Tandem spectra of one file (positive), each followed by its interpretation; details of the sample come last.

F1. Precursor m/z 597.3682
[595.3502, 100.0]; [470.2652, 50.5] [C26H36N3O5+]; [345.1813, 46.4] [C19H25N2O4+]; [180.1023, 19.0] [C10H14NO2+]; [430.2694, 18.9] [C24H36N3O4+]; [471.2662, 13.7]; [597.3596, 9.8] [precursor]; [285.1617, 8.9]; [166.0874, 8.4] [C9H12NO2+]; [431.2748, 6.8]; [346.1842, 6.5]; [305.1878, 6.0]; [472.2717, 4.6]; [595.2733, 3.3]
ID: Ion formula C33H49N4O6+; adduct and structure open. Likely class: Tetrapyrroles and derivatives. Estimated probability 0.93. Eluted at 252 s.

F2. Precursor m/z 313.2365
[149.0588, 100.0] [C9H9O2+]; [105.0346, 17.1] [C7H5O+]; [295.2241, 9.1]; [296.2332, 7.6]; [141.1287, 5.6] [C9H17O+]; [150.0657, 4.6]; [189.1161, 4.3]; [150.0462, 3.9]; [155.0606, 3.3]; [313.2353, 3.1] [precursor]; [101.0586, 3.0]; [280.1214, 2.9]; [261.1819, 2.8]; [273.0306, 2.8]
ID: C18H33O4+; most likely C18H32O4 as [M+H]+. No structure assigned. A better scan would help confirm this. Estimated probability 0.74. Eluted at 262 s.

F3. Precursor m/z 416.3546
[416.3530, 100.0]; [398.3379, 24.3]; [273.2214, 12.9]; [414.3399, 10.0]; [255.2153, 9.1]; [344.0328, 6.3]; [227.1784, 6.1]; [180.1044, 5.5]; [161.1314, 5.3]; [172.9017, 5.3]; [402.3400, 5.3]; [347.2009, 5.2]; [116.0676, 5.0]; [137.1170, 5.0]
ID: Best ion formula, uncertain: C27H46NO2+. Eluted at 262 s.

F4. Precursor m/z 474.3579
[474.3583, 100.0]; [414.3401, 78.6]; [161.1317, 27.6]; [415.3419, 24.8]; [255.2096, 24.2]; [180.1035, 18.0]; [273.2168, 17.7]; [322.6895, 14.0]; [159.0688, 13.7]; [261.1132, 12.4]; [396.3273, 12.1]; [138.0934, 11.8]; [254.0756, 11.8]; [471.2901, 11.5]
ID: Best ion formula, uncertain: C29H48NO4+. Eluted at 263 s.

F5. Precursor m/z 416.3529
[416.3530, 100.0] [precursor]; [398.3445, 11.3] [C27H44NO+]; [273.2251, 7.2]; [161.1335, 6.2] [C12H17+]; [255.2106, 4.7] [C19H27+]; [399.3478, 4.2]; [147.1163, 2.2] [C11H15+]; [414.3217, 1.7]; [214.0977, 1.6]; [256.2088, 1.5]; [295.1457, 1.4]; [160.1167, 1.4]; [309.8491, 1.3]; [238.1542, 1.2]
ID: [M+H]+ of C27H45NO2; best candidate, uncertain: Tomatidine, CC1CCC2(NC1)OC1CC3C4CCC5CC(O)CCC5(C)C4CCC3(C)C1C2C. Estimated probability 0.61. Eluted at 264 s.
Chance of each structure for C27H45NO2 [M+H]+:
Tomatidine, CC1CCC2(NC1)OC1CC3C4CCC5CC(O)CCC5(C)C4CCC3(C)C1C2C: 0.61
CC1=C(CCC(C)CN)OC2CC3C4CCC5CC(O)CCC5(C)C4CCC3(C)C12: 0.04
not listed: 0.35

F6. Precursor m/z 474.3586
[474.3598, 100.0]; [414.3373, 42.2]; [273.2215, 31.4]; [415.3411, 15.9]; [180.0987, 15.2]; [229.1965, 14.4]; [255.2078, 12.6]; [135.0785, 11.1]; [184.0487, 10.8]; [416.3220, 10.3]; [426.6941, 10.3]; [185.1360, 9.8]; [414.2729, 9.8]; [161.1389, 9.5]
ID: Ion formula C29H48NO4+; adduct and structure open. Eluted at 264 s.

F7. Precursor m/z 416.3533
[416.3528, 100.0] [precursor]; [161.1333, 10.1] [C12H17+]; [398.3434, 6.2] [C27H44NO+]; [273.2190, 5.8]; [255.2121, 3.1] [C19H27+]; [162.1367, 2.2]; [159.1136, 2.0]; [147.1180, 1.8] [C11H15+]; [151.1129, 1.6] [C10H15O+]; [414.2938, 1.6]; [399.3383, 1.5]; [189.0933, 1.4]; [163.1118, 1.2] [C11H15O+]; [399.3697, 1.1]
ID: Tentatively Tomatidine, CC1CCC2(NC1)OC1CC3C4CCC5CC(O)CCC5(C)C4CCC3(C)C1C2C or a related isomer (C27H45NO2, [M+H]+). Likely class: Steroids and steroid derivatives. Estimated probability 0.55. Eluted at 265 s.
Chance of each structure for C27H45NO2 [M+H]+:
Tomatidine, CC1CCC2(NC1)OC1CC3C4CCC5CC(O)CCC5(C)C4CCC3(C)C1C2C: 0.34
Teinemine, CC1CCC(C(C)C2C(O)CC3C4CC=C5CC(O)CCC5(C)C4CCC32C)NC1: 0.05
CC1=C(CCC(C)CN)OC2CC3C4CCC5CC(O)CCC5(C)C4CCC3(C)C12: 0.05
not listed: 0.56

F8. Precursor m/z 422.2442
[130.0648, 100.0] [C9H8N+]; [293.1862, 61.1] [C16H25N2O3+]; [180.1024, 27.4] [C10H14NO2+]; [168.1024, 21.3] [C9H14NO2+]; [294.1894, 13.0]; [131.0684, 10.2]; [305.1870, 7.4] [C17H25N2O3+]; [275.1757, 2.7]
ID: C25H32N3O3+; most likely C25H31N3O3 as [M+H]+. No structure assigned. Estimated probability 0.89. Eluted at 266 s.

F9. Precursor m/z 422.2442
[130.0655, 100.0] [C9H8N+]; [293.1878, 56.2]; [180.1029, 22.5] [C10H14NO2+]; [168.1028, 16.5] [C9H14NO2+]; [305.1887, 8.7]; [294.1910, 7.3]; [131.0678, 7.0]; [295.1907, 2.5]; [169.1060, 2.4]; [275.1797, 2.4]; [422.2451, 2.1] [precursor]
ID: C25H32N3O3+; most likely C25H31N3O3 as [M+H]+. No structure assigned. Estimated probability 0.89. Eluted at 267 s.

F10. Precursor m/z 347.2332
[347.2340, 100.0] [precursor]; [175.0876, 14.5] [C10H11N2O+]; [221.0915, 13.7] [C11H13N2O3+]; [218.0832, 9.8]; [158.0598, 8.1] [C10H8NO+]; [287.2139, 7.2] [C18H27N2O+]; [192.0653, 7.0] [C10H10NO3+]; [149.0707, 4.8] [C8H9N2O+]; [130.0625, 4.3]; [330.2073, 3.9] [C20H28NO3+]; [95.0863, 3.3] [C7H11+]; [201.1036, 3.1] [C12H13N2O+]; [147.0522, 3.0]; [244.2053, 3.0] [C17H26N+]
ID: C20H31N2O3+; most likely C20H30N2O3 as [M+H]+. No structure assigned. Estimated probability 0.79. Eluted at 276 s.

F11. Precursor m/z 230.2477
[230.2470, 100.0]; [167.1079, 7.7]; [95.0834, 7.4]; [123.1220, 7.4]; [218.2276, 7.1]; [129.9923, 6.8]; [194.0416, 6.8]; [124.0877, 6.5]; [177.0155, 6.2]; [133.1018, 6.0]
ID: Best ion formula, uncertain: C14H32NO+. Eluted at 278 s.

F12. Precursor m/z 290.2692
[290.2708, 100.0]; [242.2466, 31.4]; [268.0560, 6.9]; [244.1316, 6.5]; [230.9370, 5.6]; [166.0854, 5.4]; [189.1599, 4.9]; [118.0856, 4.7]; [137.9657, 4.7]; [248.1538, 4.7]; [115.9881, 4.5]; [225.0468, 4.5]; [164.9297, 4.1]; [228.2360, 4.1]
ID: Best ion formula, uncertain: C16H36NO3+. Eluted at 279 s.

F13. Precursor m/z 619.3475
[619.3475, 100.0] [precursor]; [315.1687, 68.2]; [202.0853, 46.0]; [327.1685, 23.3]; [180.1024, 22.7] [C10H14NO2+]; [540.0059, 17.1]; [316.1714, 13.1]; [148.0745, 9.8]; [245.9370, 8.3]; [558.0141, 6.1]; [455.9879, 5.9]; [367.1532, 5.8]; [247.9338, 5.8]; [393.9742, 5.5]
ID: [M+Na]+ of C33H48N4O6; best candidate, uncertain: Stercobilinogen, CCC1C(=O)NC(Cc2[nH]c(Cc3[nH]c(CC4NC(=O)C(C)C4CC)c(C)c3CCC(=O)O)c(CCC(=O)O)c2C)C1C. Estimated probability 0.69. Eluted at 280 s.
Chance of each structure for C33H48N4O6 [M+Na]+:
Stercobilinogen, CCC1C(=O)NC(Cc2[nH]c(Cc3[nH]c(CC4NC(=O)C(C)C4CC)c(C)c3CCC(=O)O)c(CCC(=O)O)c2C)C1C: 0.69
not listed: 0.31

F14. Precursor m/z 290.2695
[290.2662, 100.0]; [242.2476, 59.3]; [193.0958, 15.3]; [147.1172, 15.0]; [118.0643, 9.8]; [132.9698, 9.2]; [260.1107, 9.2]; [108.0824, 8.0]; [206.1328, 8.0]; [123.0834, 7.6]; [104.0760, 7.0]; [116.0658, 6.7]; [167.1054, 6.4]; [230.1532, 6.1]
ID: Formula candidates: C16H36NO3+, score 0.11. Eluted at 280 s.

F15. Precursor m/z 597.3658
[180.1023, 100.0] [C10H14NO2+]; [305.1865, 55.7] [C17H25N2O3+]; [597.3654, 17.9] [precursor]; [181.1056, 11.2]; [306.1897, 9.7]
ID: [M+H]+ of C33H48N4O6, probably Stercobilinogen, CCC1C(=O)NC(Cc2[nH]c(Cc3[nH]c(CC4NC(=O)C(C)C4CC)c(C)c3CCC(=O)O)c(CCC(=O)O)c2C)C1C. Likely class: Tetrapyrroles and derivatives. Estimated probability 0.72. Eluted at 281 s.
Chance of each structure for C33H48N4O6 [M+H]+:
Stercobilinogen, CCC1C(=O)NC(Cc2[nH]c(Cc3[nH]c(CC4NC(=O)C(C)C4CC)c(C)c3CCC(=O)O)c(CCC(=O)O)c2C)C1C: 0.72
not listed: 0.28

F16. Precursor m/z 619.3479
[619.3471, 100.0] [precursor]; [315.1685, 83.8]; [202.0842, 45.1] [C10H13NNaO2+]; [180.1018, 36.2] [C10H14NO2+]; [327.1679, 25.9]; [148.0736, 14.9] [C7H11NNaO+]; [316.1717, 13.5]; [305.1869, 10.3]; [540.0072, 9.4]; [367.1550, 8.6] [C22H23O5+]; [181.1051, 6.4]; [203.0878, 5.8]; [349.1432, 4.8]; [328.1707, 4.3]
ID: [M+Na]+ of C33H48N4O6; best candidate, uncertain: Stercobilinogen, CCC1C(=O)NC(Cc2[nH]c(Cc3[nH]c(CC4NC(=O)C(C)C4CC)c(C)c3CCC(=O)O)c(CCC(=O)O)c2C)C1C. Estimated probability 0.69. Eluted at 281 s.
Chance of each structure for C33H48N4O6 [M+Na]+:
Stercobilinogen, CCC1C(=O)NC(Cc2[nH]c(Cc3[nH]c(CC4NC(=O)C(C)C4CC)c(C)c3CCC(=O)O)c(CCC(=O)O)c2C)C1C: 0.69
not listed: 0.31

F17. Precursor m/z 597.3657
[180.1022, 100.0] [C10H14NO2+]; [305.1862, 51.7] [C17H25N2O3+]; [597.3652, 16.6] [precursor]; [181.1056, 12.2]; [306.1894, 9.8]
ID: [M+H]+ of C33H48N4O6, probably Stercobilinogen, CCC1C(=O)NC(Cc2[nH]c(Cc3[nH]c(CC4NC(=O)C(C)C4CC)c(C)c3CCC(=O)O)c(CCC(=O)O)c2C)C1C. Estimated probability 0.72. Eluted at 282 s.
Chance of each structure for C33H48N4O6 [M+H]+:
Stercobilinogen, CCC1C(=O)NC(Cc2[nH]c(Cc3[nH]c(CC4NC(=O)C(C)C4CC)c(C)c3CCC(=O)O)c(CCC(=O)O)c2C)C1C: 0.72
not listed: 0.28

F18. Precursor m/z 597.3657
[180.1025, 100.0] [C10H14NO2+]; [305.1864, 52.9] [C17H25N2O3+]; [597.3666, 17.5] [precursor]; [181.1059, 11.1]; [306.1896, 9.8]; [595.3517, 2.4]; [126.0922, 2.1]
ID: [M+H]+ of C33H48N4O6, probably Stercobilinogen, CCC1C(=O)NC(Cc2[nH]c(Cc3[nH]c(CC4NC(=O)C(C)C4CC)c(C)c3CCC(=O)O)c(CCC(=O)O)c2C)C1C. Estimated probability 0.72. Eluted at 283 s.
Chance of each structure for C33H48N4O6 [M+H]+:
Stercobilinogen, CCC1C(=O)NC(Cc2[nH]c(Cc3[nH]c(CC4NC(=O)C(C)C4CC)c(C)c3CCC(=O)O)c(CCC(=O)O)c2C)C1C: 0.72
not listed: 0.28

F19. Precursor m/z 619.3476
[619.3489, 100.0] [precursor]; [315.1685, 75.8]; [202.0841, 50.9] [C10H13NNaO2+]; [180.1028, 32.1] [C10H14NO2+]; [327.1680, 23.9]; [316.1715, 15.5]; [540.0063, 12.1]; [148.0741, 11.2] [C7H11NNaO+]; [305.1855, 9.3]; [203.0893, 5.4]; [558.0182, 5.1]; [477.9928, 5.1]; [245.9390, 4.6]; [349.1464, 4.6]
ID: [M+Na]+ of C33H48N4O6; best candidate, uncertain: Stercobilinogen, CCC1C(=O)NC(Cc2[nH]c(Cc3[nH]c(CC4NC(=O)C(C)C4CC)c(C)c3CCC(=O)O)c(CCC(=O)O)c2C)C1C. Estimated probability 0.69. Eluted at 283 s.
Chance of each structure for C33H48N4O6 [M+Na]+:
Stercobilinogen, CCC1C(=O)NC(Cc2[nH]c(Cc3[nH]c(CC4NC(=O)C(C)C4CC)c(C)c3CCC(=O)O)c(CCC(=O)O)c2C)C1C: 0.69
not listed: 0.31

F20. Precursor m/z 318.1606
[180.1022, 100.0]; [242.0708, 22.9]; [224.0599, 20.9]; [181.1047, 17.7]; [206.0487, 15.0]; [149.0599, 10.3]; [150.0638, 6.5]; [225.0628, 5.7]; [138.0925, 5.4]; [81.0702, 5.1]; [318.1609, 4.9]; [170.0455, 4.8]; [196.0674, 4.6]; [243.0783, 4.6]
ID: Low-mass fragments fit 138.0925 C8H12NO+, 81.0702 C6H9+. Eluted at 283 s.

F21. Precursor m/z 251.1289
[209.1187, 100.0] [C12H17O3+]; [238.9601, 13.6]; [240.1589, 11.0]; [229.0539, 10.7]; [210.1248, 9.3]; [232.1361, 8.7]; [201.8693, 8.4]; [233.1138, 8.1]; [81.0672, 7.5]; [203.0570, 7.5]; [215.0216, 7.5]; [208.1025, 7.0]; [210.0900, 7.0]; [165.0729, 6.4]
ID: Best ion formula, uncertain: C14H19O4+. A better scan would help confirm this. Estimated probability 0.81. Eluted at 285 s.
Chance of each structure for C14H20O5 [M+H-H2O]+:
CCCCCc1oc(CCC(=O)O)c(C(=O)O)c1C: 0.15
not listed: 0.85

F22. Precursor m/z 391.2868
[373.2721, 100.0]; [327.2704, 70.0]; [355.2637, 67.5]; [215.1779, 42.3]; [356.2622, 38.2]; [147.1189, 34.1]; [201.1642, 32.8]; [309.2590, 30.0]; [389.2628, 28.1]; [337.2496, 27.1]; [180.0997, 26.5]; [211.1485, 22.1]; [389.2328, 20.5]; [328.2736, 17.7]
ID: Best ion formula, uncertain: C24H39O4+. Eluted at 286 s.

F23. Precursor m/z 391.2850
[355.2658, 100.0] [C24H35O2+]; [373.2739, 86.5] [C24H37O3+]; [391.2846, 45.4] [precursor]; [374.2811, 31.1]; [327.2662, 30.2] [C23H35O+]; [356.2706, 20.6]; [356.3015, 18.2]; [389.2613, 17.5]; [328.2768, 15.6]; [201.1639, 12.6] [C15H21+]; [215.1759, 12.3]; [149.0257, 11.5]; [239.1851, 9.2]; [161.1347, 9.1]
ID: C24H39O4+; most likely C24H38O4 as [M+H]+. No structure assigned. Estimated probability 0.79. Eluted at 286 s.

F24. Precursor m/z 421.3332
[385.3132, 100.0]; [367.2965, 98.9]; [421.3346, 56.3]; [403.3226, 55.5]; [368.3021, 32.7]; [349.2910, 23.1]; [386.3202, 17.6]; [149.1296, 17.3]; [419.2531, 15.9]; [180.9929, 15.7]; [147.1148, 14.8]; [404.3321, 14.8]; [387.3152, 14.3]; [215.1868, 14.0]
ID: C26H45O4+; most likely C26H44O4 as [M+H]+. No structure assigned. Eluted at 287 s.

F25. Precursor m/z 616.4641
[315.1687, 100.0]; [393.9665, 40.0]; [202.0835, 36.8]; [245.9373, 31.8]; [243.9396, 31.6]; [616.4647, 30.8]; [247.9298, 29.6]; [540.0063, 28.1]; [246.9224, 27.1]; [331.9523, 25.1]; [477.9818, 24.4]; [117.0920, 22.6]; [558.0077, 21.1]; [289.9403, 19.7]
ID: Ion formula C30H66NO11+; adduct and structure open. A better scan would help confirm this. Much of the strong signal is not assigned to this ion. Eluted at 289 s.

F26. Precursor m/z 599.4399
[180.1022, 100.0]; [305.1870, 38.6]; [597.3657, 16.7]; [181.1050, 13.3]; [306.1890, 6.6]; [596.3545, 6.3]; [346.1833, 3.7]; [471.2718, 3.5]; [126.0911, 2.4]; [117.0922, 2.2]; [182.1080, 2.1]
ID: Ion formula C30H63O11+; adduct and structure open. A better scan would help confirm this. Much of the strong signal is not assigned to this ion. Eluted at 290 s.

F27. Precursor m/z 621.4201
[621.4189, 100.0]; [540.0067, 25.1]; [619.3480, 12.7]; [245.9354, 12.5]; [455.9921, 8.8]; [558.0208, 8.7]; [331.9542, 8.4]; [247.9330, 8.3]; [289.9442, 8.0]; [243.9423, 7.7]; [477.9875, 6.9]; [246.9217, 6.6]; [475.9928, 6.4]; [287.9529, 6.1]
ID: Ion formula C30H62NaO11+; adduct and structure open. Another ion of the same compound would help confirm this. Eluted at 291 s.

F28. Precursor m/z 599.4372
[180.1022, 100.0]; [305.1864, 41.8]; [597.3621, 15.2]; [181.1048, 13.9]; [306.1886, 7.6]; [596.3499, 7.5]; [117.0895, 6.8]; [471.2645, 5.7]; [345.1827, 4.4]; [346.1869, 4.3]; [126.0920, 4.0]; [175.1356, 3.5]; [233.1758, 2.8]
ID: Ion formula C30H63O11+; adduct and structure open. A better scan would help confirm this. Much of the strong signal is not assigned to this ion. Eluted at 291 s.

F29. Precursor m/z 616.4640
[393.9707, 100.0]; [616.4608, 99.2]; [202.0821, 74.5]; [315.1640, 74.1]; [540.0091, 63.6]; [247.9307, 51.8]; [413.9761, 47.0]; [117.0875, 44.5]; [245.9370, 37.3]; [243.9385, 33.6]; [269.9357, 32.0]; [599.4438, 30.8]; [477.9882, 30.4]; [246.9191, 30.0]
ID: Ion formula C30H66NO11+; adduct and structure open. A better scan would help confirm this. Much of the strong signal is not assigned to this ion. Eluted at 291 s.

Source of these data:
Sample origin: Homo sapiens
Instrument: impact
Study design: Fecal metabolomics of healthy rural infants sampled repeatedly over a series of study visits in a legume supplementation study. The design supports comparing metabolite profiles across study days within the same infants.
This injection: method: C18 reverse phase, ESI positive, Maxis Impact HD; material: feces; time: day 18; clinical group: healthy; extract: ethanol-water (9:1)
Dataset: Malawi Legume Study
